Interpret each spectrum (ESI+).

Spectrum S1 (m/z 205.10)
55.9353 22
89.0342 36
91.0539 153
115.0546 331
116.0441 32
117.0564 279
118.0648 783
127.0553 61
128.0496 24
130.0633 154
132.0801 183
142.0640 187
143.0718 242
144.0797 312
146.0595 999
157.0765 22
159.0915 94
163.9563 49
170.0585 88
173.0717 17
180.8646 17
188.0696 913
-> By mass alone: 115.0546 C9H7+, 91.0539 C7H7+. Commonly read as 91.0539 (benzyl or tropylium), though other structures fit. tR 245 s.

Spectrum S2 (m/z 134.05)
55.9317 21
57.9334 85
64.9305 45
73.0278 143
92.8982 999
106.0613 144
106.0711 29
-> Reads as inorganic or metal-containing ion. Estimated probability 0.80. tR 244 s.

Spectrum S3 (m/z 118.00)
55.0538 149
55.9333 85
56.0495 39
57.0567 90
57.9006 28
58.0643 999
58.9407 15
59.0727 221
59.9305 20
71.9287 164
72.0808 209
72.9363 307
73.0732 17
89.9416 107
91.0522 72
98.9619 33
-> Reads as inorganic or metal-containing ion. This scan alone may not settle the call. Estimated probability 0.78. tR 245 s.

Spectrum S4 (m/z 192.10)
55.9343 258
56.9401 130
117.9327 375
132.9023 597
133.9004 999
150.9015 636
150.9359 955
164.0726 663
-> Reads as inorganic or metal-containing ion. This scan alone may not settle the call. Estimated probability 0.78. tR 244 s.

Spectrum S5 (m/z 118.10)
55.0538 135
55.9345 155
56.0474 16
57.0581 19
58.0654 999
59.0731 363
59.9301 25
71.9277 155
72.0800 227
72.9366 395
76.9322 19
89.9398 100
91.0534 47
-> No annotation. tR 245 s.

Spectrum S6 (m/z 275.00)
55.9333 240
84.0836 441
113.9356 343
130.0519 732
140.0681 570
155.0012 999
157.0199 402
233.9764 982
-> Reads as inorganic or metal-containing ion. This scan alone may not settle the call. Estimated probability 0.78. tR 246 s.

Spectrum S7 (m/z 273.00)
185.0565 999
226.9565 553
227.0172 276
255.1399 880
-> Reads as inorganic or metal-containing ion. This scan alone may not settle the call. Estimated probability 0.78. tR 243 s.

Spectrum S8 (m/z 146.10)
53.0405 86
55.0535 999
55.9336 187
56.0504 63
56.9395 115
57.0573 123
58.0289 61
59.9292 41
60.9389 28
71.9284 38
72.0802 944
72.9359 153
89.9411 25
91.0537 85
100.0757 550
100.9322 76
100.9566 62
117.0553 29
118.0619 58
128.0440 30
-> Reads as inorganic or metal-containing ion. This scan alone may not settle the call. Estimated probability 0.78. tR 245 s.

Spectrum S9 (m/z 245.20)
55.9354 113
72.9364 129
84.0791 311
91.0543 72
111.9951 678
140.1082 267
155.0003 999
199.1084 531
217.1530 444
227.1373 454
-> Reads as inorganic or metal-containing ion. This scan alone may not settle the call. Estimated probability 0.78. tR 246 s.

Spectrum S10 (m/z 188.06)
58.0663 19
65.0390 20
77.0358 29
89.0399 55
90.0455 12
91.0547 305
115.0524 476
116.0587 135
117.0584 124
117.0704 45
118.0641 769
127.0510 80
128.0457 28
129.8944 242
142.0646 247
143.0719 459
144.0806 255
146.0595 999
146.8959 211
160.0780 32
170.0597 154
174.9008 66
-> Reads as inorganic or metal-containing ion. This scan alone may not settle the call. Estimated probability 0.78. tR 246 s.

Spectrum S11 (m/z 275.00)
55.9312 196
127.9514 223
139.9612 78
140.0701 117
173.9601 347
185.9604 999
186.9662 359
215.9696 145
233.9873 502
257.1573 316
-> Reads as inorganic or metal-containing ion. This scan alone may not settle the call. Estimated probability 0.78. tR 243 s.

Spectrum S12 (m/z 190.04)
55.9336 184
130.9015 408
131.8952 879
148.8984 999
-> Reads as inorganic or metal-containing ion. This scan alone may not settle the call. Estimated probability 0.78. tR 247 s.

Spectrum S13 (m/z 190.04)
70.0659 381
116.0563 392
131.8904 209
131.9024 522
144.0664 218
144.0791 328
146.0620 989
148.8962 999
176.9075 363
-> Reads as inorganic or metal-containing ion. This scan alone may not settle the call. Estimated probability 0.78. tR 244 s.

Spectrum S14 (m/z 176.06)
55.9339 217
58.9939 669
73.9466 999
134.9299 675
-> Reads as inorganic or metal-containing ion. This scan alone may not settle the call. Estimated probability 0.78. tR 246 s.

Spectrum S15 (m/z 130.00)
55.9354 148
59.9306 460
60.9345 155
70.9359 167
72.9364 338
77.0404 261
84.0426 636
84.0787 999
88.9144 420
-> Reads as inorganic or metal-containing ion. This scan alone may not settle the call. Estimated probability 0.78. tR 245 s.

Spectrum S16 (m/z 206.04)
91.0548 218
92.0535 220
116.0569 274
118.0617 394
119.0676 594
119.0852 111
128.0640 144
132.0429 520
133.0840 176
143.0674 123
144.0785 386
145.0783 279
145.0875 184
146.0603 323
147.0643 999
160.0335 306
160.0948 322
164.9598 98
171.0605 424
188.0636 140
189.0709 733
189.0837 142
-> Reads as siloxane background ion. This scan alone may not settle the call. Estimated probability 0.93. tR 244 s.

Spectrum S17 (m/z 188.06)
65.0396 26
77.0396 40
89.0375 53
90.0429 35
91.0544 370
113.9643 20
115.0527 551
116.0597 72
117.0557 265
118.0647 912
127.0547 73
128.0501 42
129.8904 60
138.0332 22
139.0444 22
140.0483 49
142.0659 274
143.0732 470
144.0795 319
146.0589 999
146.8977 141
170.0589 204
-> Reads as inorganic or metal-containing ion. This scan alone may not settle the call. Estimated probability 0.78. tR 244 s.

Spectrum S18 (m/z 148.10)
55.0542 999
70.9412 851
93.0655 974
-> Reads as inorganic or metal-containing ion. This scan alone may not settle the call. Estimated probability 0.78. tR 244 s.

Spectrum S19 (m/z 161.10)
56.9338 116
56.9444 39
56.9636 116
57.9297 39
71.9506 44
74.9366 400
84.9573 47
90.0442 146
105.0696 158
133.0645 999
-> Reads as inorganic or metal-containing ion. This scan alone may not settle the call. Estimated probability 0.78. tR 245 s.

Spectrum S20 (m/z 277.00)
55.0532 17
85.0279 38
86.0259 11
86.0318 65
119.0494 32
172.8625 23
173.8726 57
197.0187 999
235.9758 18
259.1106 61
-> Reads as inorganic or metal-containing ion. This scan alone may not settle the call. Estimated probability 0.78. tR 245 s.

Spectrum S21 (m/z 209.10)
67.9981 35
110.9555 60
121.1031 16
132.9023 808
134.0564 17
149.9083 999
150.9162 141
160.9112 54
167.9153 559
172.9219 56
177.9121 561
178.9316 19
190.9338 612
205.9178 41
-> Reads as inorganic or metal-containing ion. Estimated probability 0.80. tR 246 s.

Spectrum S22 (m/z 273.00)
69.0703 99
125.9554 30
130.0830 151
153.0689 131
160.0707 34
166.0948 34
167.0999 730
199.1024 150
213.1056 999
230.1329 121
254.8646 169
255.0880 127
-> Reads as inorganic or metal-containing ion. This scan alone may not settle the call. Estimated probability 0.78. tR 246 s.

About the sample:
Organism: Mus musculus
Instrument: ABI Sciex 5600 TripleTOF
Material: serum
Genotype: Ahr heterozygous (Ahr+/-)
Treatment: none (chow diet)
Run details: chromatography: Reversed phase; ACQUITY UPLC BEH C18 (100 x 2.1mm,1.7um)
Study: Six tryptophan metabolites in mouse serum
